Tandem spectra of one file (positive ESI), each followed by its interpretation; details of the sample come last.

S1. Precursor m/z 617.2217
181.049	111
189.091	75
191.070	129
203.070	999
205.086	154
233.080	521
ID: Best ion formula, uncertain: C31H37O13+. Confidence 0.55. Observed at 3.5 min.
Annotated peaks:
  m/z 181.049 C9H9O4+
  m/z 189.091 C12H13O2+
  m/z 191.070 C11H11O3+
  m/z 203.070 C12H11O3+
  m/z 205.086 C12H13O3+
  m/z 233.080 C13H13O4+

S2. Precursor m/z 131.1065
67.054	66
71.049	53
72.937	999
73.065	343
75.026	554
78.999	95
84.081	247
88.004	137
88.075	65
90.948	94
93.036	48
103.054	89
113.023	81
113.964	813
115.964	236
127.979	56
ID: Fragments with one fitting formula: 88.075 C4H10NO+, 84.081 C5H10N+. Observed at 3.5 min.

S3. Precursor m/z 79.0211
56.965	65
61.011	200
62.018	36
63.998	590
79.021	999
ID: [M+H]+ of C2H6OS; probably Dimethyl sulfoxide, C[S+](C)[O-] or a near isomer. Confidence 0.87. Observed at 3.5 min.
Candidates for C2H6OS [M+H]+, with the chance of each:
  Dimethyl sulfoxide, C[S+](C)[O-] 0.45
  none of these 0.55
Annotated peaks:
  m/z 61.011 C2H5S+
  m/z 79.021 C2H7OS+ (precursor)

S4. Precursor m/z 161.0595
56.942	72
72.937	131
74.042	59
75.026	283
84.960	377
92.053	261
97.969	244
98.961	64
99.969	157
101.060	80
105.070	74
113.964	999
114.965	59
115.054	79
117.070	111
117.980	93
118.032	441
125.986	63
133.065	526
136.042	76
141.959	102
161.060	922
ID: Best ion formula, uncertain: C10H9O2+. Much of the strong signal is not assigned to this ion. Observed at 3.5 min.

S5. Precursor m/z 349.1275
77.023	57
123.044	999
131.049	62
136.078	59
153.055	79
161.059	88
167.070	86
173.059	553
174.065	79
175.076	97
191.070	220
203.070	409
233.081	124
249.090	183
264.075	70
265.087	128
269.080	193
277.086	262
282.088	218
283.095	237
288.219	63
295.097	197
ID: Best ion formula, uncertain: C18H21O7+. Confidence 0.79. Observed at 3.5 min.
Annotated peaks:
  m/z 77.023 C2H5O3+
  m/z 123.044 C7H7O2+
  m/z 131.049 C9H7O+
  m/z 153.055 C8H9O3+
  m/z 161.059 C10H9O2+
  m/z 167.070 C9H11O3+
  m/z 173.059 C11H9O2+
  m/z 175.076 C11H11O2+
  m/z 191.070 C11H11O3+
  m/z 203.070 C12H11O3+
  m/z 233.081 C13H13O4+
  m/z 249.090 C17H13O2+
  m/z 265.087 C17H13O3+
  m/z 269.080 C16H13O4+
  m/z 277.086 C18H13O3+
  m/z 283.095 C17H15O4+
  m/z 295.097 C18H15O4+

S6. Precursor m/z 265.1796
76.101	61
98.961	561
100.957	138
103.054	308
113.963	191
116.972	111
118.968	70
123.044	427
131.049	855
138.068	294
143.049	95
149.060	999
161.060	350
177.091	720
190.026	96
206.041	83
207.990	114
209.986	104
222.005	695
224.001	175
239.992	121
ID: Likely formula C16H24O3 ([M+H]+, ion C16H25O3+). Confidence 0.70. Observed at 3.5 min.
Annotated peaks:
  m/z 103.054 C8H7+
  m/z 123.044 C7H7O2+
  m/z 131.049 C9H7O+
  m/z 143.049 C10H7O+
  m/z 149.060 C9H9O2+
  m/z 177.091 C11H13O2+

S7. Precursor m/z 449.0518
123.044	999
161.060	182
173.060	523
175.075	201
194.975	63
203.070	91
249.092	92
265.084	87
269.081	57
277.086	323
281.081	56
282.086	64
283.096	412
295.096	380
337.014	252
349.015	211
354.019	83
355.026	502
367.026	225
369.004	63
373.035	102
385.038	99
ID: Candidate ion formulas, none certain: C20H17O10S+ (score 0.49, explains 97%). Observed at 3.6 min.

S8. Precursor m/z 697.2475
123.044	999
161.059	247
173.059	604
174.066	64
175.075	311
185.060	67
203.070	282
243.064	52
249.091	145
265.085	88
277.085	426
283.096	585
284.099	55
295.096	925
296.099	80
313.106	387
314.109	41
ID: Best ion formula, uncertain: C36H41O14+. Confidence 0.83. Observed at 3.6 min.
Candidates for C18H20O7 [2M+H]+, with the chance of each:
  3,3'-bisdemethyltanegool, OCC1C(c2ccc(O)c(O)c2)OCC1C(O)c1ccc(O)c(O)c1 0.23
  none of these 0.77
Annotated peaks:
  m/z 123.044 C7H7O2+
  m/z 161.059 C10H9O2+
  m/z 173.059 C11H9O2+
  m/z 175.075 C11H11O2+
  m/z 185.060 C12H9O2+
  m/z 203.070 C12H11O3+
  m/z 243.064 C14H11O4+
  m/z 249.091 C17H13O2+
  m/z 265.085 C17H13O3+
  m/z 277.085 C18H13O3+
  m/z 283.096 C17H15O4+
  m/z 295.096 C18H15O4+
  m/z 313.106 C18H17O5+

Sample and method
The study covers: Bacteria, Fungi
Instrument: Q Exactive Plus
Method: reverse phase LC-MS/MS, Q Exactive Plus
Material: wood shavings extract
Extract: 50% methanol soak
Project: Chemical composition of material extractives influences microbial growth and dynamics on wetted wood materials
